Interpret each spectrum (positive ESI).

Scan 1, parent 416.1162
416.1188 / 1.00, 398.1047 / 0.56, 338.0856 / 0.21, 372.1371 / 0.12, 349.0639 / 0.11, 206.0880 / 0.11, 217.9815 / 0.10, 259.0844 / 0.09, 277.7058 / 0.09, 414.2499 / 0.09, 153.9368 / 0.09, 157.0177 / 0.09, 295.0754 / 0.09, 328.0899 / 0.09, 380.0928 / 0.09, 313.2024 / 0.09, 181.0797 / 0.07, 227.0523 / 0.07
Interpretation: The ion is C15H23NNaO11+. This ion alone may not settle the call. Eluted at 48 s.

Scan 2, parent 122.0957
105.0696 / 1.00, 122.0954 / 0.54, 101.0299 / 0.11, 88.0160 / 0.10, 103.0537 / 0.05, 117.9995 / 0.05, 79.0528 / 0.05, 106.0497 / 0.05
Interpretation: The ion is C8H12N+. Class: Benzene and substituted derivatives. A better scan would help confirm this. Estimated probability 0.92. Eluted at 45 s.
Peak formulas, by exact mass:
105.0696 C8H9+ (loss of NH3)
122.0954 C8H12N+ (precursor)

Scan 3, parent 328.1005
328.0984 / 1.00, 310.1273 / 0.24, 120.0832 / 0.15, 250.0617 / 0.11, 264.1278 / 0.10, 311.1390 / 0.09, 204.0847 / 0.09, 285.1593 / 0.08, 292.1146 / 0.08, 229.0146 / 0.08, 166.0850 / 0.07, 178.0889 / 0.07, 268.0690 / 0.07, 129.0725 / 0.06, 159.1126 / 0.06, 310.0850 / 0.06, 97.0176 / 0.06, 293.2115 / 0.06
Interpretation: No confident formula. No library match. Eluted at 33 s.

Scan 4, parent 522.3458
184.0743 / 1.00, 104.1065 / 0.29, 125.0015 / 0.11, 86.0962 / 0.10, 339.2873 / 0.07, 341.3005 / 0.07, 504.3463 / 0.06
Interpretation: Low-mass fragments fit 104.1065 C5H14NO+, 86.0962 C5H12N+. Commonly read as 104.1065 (choline), though other structures fit. No confident formula. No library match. Eluted at 384 s.

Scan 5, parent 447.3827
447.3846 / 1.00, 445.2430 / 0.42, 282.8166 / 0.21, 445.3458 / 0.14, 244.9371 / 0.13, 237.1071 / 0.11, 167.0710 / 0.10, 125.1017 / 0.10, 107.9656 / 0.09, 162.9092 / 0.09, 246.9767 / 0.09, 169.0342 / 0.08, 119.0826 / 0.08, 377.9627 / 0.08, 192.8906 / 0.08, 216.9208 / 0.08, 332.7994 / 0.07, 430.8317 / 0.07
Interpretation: Best ion formula, uncertain: C29H51O3+. A better scan would help confirm this. Eluted at 525 s.

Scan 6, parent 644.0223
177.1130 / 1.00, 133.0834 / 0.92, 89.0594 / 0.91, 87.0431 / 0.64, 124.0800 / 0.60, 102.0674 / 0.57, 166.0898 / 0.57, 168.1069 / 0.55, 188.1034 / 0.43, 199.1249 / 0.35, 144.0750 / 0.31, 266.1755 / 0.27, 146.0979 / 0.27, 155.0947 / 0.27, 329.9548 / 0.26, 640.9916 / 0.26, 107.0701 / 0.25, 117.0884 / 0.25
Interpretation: Low-mass fragments fit 107.0701 C4H11O3+, 89.0594 C4H9O2+, 87.0431 C4H7O2+. Commonly read as 89.0594 (polyethylene glycol unit), though other structures fit. No confident formula. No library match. Eluted at 261 s.

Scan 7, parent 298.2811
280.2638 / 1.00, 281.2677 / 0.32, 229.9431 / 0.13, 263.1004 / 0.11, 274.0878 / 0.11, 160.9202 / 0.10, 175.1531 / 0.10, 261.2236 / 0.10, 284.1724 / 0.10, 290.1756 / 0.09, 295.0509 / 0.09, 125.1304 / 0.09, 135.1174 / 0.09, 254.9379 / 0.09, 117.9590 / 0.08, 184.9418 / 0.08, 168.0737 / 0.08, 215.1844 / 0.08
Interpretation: No confident formula. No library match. Eluted at 305 s.

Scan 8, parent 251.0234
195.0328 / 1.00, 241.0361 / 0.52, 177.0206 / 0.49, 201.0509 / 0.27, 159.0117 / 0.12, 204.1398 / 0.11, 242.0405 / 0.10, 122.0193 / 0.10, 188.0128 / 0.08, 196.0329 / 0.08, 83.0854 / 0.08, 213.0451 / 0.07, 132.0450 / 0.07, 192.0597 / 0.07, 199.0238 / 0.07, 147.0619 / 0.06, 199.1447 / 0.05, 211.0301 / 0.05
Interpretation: Probably not a sample metabolite as such: calcium adduct ion, CaC10H11O5+. A better scan would help confirm this. Estimated probability 0.93. Eluted at 136 s.

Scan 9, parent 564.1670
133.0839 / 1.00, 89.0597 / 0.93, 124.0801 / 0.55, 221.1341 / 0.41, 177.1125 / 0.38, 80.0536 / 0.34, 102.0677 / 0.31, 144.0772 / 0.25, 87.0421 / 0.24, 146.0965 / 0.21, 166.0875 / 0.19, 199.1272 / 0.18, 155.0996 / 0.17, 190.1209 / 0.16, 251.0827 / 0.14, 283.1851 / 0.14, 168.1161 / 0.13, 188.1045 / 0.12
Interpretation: Low-mass fragments fit 146.0965 C10H12N+, 89.0597 C4H9O2+. Commonly read as 89.0597 (polyethylene glycol unit), though other structures fit. No confident formula. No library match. Eluted at 256 s.

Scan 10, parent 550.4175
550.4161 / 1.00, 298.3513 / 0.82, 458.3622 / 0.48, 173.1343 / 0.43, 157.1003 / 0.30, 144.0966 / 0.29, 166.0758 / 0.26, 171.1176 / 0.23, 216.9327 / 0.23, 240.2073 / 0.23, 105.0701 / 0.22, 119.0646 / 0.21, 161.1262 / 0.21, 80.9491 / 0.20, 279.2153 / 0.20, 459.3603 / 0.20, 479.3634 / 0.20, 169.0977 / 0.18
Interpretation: Low-mass fragments fit 171.1176 C13H15+, 105.0701 C8H9+. No confident formula. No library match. Eluted at 551 s.

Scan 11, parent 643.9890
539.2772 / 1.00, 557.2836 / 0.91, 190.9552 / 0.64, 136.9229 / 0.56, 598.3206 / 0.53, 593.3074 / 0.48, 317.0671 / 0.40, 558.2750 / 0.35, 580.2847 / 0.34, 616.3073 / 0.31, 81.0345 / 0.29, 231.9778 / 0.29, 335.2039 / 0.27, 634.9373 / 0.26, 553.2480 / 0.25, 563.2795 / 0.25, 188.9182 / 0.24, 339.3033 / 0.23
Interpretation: Low-mass fragments fit 81.0345 C5H5O+. No confident formula. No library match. Eluted at 350 s.

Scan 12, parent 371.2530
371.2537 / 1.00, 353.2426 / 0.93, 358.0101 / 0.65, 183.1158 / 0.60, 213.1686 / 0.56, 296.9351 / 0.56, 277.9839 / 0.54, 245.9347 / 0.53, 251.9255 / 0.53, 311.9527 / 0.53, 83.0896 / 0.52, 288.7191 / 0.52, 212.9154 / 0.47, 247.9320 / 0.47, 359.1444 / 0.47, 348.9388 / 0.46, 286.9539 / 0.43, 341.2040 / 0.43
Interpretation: Best ion formula, uncertain: C22H36NaO3+. A better scan would help confirm this. Much of the strong signal is not assigned to this ion. Eluted at 219 s.

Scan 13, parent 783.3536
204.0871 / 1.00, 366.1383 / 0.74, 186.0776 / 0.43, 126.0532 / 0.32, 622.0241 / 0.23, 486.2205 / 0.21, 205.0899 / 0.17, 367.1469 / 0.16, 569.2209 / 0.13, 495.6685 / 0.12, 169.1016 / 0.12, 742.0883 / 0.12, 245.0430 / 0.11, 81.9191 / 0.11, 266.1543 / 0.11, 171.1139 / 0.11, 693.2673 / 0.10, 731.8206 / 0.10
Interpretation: Low-mass fragments fit 169.1016 C13H13+. No confident formula. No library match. Eluted at 125 s.

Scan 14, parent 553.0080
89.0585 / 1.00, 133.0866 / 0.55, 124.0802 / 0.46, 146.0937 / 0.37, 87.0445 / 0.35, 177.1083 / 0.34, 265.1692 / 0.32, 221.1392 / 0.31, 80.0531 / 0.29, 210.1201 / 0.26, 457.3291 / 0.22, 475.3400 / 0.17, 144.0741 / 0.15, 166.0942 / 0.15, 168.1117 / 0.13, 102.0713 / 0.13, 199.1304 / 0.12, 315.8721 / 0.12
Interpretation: Low-mass fragments fit 133.0866 C6H13O3+, 89.0585 C4H9O2+, 87.0445 C4H7O2+. Commonly read as 133.0866 (polyethylene glycol unit), 89.0585 (polyethylene glycol unit), though other structures fit. No confident formula. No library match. Eluted at 256 s.

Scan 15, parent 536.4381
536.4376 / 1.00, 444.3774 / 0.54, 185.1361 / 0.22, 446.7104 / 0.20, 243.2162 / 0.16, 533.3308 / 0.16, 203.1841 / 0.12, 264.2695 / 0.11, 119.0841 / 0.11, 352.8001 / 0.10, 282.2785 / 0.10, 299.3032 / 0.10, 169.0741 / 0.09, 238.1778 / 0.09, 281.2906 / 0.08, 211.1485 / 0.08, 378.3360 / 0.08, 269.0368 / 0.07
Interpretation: No confident formula. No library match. Eluted at 535 s.

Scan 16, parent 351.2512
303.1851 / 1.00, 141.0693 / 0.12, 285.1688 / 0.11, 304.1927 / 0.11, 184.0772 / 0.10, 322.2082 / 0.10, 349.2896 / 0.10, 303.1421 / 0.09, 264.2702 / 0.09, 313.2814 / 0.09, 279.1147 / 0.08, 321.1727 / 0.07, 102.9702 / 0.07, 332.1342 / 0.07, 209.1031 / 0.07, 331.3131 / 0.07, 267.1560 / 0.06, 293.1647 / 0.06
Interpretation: Best ion formula, uncertain: C19H36NaO4+. This ion alone may not settle the call. Much of the strong signal is not assigned to this ion. Eluted at 411 s.

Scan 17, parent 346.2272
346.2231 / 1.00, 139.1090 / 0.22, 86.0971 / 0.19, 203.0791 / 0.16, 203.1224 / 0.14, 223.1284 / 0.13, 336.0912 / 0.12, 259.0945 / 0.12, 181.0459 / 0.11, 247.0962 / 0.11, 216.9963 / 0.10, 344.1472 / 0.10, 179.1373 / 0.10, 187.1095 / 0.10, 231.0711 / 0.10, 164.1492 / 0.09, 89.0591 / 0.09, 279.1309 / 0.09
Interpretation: Low-mass fragments fit 89.0591 C4H9O2+, 86.0971 C5H12N+. Commonly read as 89.0591 (polyethylene glycol unit), 86.0971 (leucine or isoleucine immonium), though other structures fit. No confident formula. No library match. Eluted at 176 s.

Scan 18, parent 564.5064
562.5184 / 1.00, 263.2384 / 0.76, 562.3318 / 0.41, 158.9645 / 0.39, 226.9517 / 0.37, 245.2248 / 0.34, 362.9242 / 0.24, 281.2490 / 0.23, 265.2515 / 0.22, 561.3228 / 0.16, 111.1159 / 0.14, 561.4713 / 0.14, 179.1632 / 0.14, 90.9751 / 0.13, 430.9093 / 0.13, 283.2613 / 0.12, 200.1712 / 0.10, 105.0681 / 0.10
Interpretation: Best ion formula, uncertain: C36H67O4+. The selected precursor is its M+1 isotope peak. Eluted at 603 s.

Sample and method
Species: Homo sapiens
MS platform: impact
Study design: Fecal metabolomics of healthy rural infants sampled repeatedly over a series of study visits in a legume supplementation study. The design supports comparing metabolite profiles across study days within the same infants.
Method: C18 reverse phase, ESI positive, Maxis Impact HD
Material: feces
Extract: ethanol-water (9:1)
Time: day 2
Clinical group: healthy
Title: Malawi Legume Study
